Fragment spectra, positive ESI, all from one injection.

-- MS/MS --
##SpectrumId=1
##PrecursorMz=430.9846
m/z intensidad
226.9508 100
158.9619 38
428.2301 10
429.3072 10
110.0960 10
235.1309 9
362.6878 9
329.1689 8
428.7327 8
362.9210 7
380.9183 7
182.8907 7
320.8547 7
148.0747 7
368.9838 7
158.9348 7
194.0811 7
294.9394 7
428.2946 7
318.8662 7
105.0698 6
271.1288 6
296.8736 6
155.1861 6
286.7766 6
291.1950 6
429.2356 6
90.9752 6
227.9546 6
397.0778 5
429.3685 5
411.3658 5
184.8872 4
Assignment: Reads as inorganic or metal-containing ion. A better scan would help confirm this. Retention time: 625 s.

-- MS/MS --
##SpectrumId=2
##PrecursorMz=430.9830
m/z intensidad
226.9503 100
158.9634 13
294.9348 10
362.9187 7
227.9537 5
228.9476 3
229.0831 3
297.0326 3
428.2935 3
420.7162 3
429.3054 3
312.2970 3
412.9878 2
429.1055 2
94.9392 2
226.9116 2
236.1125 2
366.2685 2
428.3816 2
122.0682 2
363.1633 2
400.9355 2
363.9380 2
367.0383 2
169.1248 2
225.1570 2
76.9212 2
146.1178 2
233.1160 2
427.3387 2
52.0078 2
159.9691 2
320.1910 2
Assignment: Reads as inorganic or metal-containing ion. Retention time: 720 s.

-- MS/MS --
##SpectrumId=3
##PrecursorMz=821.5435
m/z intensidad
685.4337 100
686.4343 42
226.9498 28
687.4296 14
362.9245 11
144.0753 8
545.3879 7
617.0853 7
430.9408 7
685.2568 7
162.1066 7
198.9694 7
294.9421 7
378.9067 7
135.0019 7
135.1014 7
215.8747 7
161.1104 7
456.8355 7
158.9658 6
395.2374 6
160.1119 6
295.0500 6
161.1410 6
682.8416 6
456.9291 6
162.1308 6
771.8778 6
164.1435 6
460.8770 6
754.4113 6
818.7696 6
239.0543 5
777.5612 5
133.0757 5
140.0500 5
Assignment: Tentative composition C45H83KO8P+. This ion alone may not settle the call. Some main peaks are unassigned, so the spectrum may be mixed. Retention time: 721 s.

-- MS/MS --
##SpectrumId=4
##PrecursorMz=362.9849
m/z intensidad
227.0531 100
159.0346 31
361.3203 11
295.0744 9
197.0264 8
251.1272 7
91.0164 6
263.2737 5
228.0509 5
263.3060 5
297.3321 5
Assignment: Reads as inorganic or metal-containing ion. A better scan would help confirm this. Retention time: 736 s.

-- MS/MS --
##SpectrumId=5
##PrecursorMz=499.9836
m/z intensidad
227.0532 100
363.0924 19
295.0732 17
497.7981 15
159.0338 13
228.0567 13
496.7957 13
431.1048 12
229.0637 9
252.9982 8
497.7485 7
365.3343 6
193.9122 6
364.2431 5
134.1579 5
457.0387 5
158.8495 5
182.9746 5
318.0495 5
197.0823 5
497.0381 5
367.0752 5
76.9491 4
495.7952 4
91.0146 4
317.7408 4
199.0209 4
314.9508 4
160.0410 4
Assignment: Reads as inorganic or metal-containing ion. A better scan would help confirm this. Retention time: 745 s.

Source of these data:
Species: Cyanobacteria
Acquired on: maXis
Preparation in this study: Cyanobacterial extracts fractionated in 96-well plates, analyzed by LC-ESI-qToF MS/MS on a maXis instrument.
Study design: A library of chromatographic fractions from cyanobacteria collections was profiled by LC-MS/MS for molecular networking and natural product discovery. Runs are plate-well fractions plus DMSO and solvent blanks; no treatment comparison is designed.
Sample metadata: method: LC-ESI-qToF MS/MS, maXis
Dataset: Cyanobacteria
Accession: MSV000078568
